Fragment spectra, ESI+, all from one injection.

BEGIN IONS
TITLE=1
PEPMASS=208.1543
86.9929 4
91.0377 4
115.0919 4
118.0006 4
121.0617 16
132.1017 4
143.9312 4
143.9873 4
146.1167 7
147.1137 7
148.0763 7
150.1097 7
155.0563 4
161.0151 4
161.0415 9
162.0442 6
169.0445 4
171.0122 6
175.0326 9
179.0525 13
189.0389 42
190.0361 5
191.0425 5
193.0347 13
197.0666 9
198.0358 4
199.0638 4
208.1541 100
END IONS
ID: Tentative composition C9H22NO4+. This spectrum alone may not be enough to confirm it. Retention time: 0.4 min.

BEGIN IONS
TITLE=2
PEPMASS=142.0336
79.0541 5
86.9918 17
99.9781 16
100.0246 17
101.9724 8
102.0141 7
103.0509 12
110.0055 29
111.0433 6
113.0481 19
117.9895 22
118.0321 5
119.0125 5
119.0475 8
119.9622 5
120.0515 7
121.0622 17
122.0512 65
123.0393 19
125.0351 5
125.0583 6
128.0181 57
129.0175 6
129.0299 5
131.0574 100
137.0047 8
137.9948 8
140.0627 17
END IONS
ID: Small ions: 79.0541 C6H7+. Retention time: 0.4 min.

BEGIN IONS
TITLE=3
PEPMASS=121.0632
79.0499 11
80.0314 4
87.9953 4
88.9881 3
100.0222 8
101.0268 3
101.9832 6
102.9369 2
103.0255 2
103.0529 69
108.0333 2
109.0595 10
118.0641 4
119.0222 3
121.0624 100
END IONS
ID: Precursor loses H2O to 103.0529. Small ions: 103.0529 C8H7+. Retention time: 0.4 min.

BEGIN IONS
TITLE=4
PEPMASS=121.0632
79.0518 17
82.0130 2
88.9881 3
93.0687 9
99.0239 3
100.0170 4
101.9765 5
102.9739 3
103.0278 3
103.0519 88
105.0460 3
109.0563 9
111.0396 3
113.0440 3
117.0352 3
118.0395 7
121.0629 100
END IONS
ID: Precursor loses H2O to 103.0519, CO to 93.0687, C2H2O to 79.0518. Small ions: 93.0687 C7H9+. Retention time: 0.4 min.

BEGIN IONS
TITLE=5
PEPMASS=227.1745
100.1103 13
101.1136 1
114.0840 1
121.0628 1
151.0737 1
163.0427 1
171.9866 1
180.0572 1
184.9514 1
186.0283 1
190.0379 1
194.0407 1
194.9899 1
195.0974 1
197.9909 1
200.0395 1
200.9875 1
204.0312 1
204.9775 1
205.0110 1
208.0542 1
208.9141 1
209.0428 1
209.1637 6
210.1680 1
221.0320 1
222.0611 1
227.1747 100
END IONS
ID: Tentative composition C12H23N2O2+. Retention time: 0.3 min.

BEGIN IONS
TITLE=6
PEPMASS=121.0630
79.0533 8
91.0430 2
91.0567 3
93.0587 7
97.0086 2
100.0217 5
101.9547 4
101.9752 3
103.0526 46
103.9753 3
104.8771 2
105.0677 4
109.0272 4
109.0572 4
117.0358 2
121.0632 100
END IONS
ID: Precursor loses H2O to 103.0526, C2H2O to 79.0533. Small ions: 79.0533 C6H7+. Retention time: 0.4 min.

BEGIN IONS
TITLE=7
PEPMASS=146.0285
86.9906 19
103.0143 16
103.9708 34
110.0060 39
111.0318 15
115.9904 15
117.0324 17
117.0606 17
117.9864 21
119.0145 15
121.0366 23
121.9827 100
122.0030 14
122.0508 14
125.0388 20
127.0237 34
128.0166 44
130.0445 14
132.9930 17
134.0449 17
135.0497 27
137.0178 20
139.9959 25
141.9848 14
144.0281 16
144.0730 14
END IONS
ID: Precursor loses H2O to 128.0166, 2 H2O to 110.0060. Retention time: 0.3 min.

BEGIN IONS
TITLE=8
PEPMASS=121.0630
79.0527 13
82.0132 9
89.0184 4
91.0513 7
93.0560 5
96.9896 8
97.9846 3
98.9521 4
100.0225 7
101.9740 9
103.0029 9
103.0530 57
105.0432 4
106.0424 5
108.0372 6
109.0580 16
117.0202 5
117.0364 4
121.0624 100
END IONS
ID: Precursor loses H2O to 103.0530, CH2O to 91.0513, C2H2O to 79.0527. Small ions: 103.0530 C8H7+. Retention time: 0.3 min.

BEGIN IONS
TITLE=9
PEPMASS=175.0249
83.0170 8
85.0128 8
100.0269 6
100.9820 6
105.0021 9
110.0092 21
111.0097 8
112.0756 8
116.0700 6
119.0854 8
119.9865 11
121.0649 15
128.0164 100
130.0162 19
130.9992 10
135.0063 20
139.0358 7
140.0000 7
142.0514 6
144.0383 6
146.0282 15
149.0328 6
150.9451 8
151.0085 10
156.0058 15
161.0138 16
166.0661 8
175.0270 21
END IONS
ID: No annotation. Retention time: 0.4 min.

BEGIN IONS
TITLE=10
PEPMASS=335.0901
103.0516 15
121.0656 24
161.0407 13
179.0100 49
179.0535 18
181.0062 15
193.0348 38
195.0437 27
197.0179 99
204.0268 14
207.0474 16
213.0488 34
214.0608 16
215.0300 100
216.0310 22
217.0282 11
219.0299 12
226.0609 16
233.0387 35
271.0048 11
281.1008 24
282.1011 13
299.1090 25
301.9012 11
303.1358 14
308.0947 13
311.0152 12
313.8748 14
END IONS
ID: Tentative composition C18H16NaO5+. This scan alone may not settle the call. Much of the strong signal is not assigned to this ion. Retention time: 0.4 min.

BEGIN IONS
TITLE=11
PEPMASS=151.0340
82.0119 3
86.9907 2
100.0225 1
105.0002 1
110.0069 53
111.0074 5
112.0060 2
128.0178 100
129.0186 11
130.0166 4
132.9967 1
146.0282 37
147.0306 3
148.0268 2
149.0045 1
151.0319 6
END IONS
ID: Reads as magnesium adduct ion (MgC5H7N2O2+). (p = 0.56). Retention time: 0.3 min.

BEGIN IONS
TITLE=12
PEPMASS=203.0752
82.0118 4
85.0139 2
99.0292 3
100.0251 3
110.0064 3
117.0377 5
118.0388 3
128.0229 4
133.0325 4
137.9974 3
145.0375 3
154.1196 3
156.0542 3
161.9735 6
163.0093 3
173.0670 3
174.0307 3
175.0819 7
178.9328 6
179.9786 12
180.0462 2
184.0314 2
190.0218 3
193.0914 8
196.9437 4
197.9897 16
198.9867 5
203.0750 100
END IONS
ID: No confident match or formula. Retention time: 0.3 min.

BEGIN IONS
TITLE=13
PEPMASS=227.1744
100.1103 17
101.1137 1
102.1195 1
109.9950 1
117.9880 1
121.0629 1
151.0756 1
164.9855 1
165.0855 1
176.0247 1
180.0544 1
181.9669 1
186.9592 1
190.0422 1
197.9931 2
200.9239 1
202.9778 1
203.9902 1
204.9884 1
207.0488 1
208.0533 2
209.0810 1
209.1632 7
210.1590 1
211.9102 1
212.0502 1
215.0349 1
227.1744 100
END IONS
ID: The ion is C12H23N2O2+. This scan alone may not settle the call. Retention time: 0.3 min.

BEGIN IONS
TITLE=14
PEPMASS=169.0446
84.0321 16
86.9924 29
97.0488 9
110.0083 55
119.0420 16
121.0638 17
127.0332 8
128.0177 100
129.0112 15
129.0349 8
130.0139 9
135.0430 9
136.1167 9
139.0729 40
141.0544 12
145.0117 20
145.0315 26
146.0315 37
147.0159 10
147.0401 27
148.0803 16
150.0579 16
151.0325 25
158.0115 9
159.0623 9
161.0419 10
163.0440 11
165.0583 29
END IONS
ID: Precursor loses H2O to 151.0325. Retention time: 0.3 min.

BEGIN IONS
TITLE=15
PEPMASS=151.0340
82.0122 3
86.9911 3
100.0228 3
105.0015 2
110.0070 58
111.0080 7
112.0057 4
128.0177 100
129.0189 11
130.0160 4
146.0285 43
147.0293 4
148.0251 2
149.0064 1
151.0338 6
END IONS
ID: Reads as magnesium adduct ion (MgC5H7N2O2+). (p = 0.56). Retention time: 0.3 min.

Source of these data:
Species named by the depositors: Sediment community
Acquired on: maXis
Extract: ethyl acetate
Material: sediment extract
Method: maXis
Study: Standards and Controls Relating to Belizean Sediment Metabolome Analysis
